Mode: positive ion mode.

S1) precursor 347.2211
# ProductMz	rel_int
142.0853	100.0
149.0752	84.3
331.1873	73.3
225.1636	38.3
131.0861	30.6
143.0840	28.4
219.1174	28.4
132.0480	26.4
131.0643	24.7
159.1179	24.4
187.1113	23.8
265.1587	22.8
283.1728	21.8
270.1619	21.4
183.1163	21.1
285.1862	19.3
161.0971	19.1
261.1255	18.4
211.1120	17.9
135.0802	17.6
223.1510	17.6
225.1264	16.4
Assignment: The ion is C21H31O4+. This scan alone may not settle the call. Some main peaks are unassigned, so the spectrum may be mixed. It comes off at 2.1 min.

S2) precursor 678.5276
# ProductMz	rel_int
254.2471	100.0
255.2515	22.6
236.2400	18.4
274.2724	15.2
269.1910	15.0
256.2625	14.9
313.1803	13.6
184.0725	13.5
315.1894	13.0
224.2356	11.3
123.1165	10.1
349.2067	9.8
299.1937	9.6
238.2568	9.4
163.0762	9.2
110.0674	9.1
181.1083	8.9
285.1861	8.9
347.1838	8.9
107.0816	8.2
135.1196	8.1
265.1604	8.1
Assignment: Tentatively the lipid HexCer 34:3;O2 (C40H73NO8, [M+H-H2O]+). It comes off at 2.9 min.
Annotated peaks: m/z 123.1165 C9H15+; m/z 163.0762 C10H11O2+; m/z 181.1083 C7H17O5+; m/z 224.2356 C15H30N+; m/z 254.2471 C16H32NO+; m/z 256.2625 C16H34NO+; m/z 265.1604 C19H21O+; m/z 269.1910 C19H25O+; m/z 274.2724 C16H36NO2+; m/z 285.1861 C19H25O2+; m/z 313.1803 C20H25O3+; m/z 347.1838 C20H27O5+

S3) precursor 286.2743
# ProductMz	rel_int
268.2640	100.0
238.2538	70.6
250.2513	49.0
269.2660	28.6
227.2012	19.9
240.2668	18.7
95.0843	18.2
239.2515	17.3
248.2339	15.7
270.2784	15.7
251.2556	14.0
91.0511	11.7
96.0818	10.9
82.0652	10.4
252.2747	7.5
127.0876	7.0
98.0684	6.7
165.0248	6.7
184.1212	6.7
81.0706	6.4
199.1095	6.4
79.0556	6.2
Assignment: Likely formula C17H35NO2 ([M+H]+, ion C17H36NO2+). It comes off at 3.0 min.
Annotated peaks: m/z 81.0706 C6H9+; m/z 82.0652 C5H8N+; m/z 95.0843 C7H11+; m/z 96.0818 C6H10N+; m/z 227.2012 C14H27O2+ (C3H9N lost); m/z 238.2538 C16H32N+ (CH4O2 lost); m/z 240.2668 C16H34N+ (CH2O2 lost); m/z 250.2513 C17H32N+ (2 H2O lost); m/z 268.2640 C17H34NO+ (H2O lost)

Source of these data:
Organism or sample type: Mus musculus
Acquired on: impact
Study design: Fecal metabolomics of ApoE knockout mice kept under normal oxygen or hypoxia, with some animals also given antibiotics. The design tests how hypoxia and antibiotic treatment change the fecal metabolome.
Material: feces
Genotype: ApoE knockout
Title: ApoE-Knockout Mice Hypoxia Antibiotics
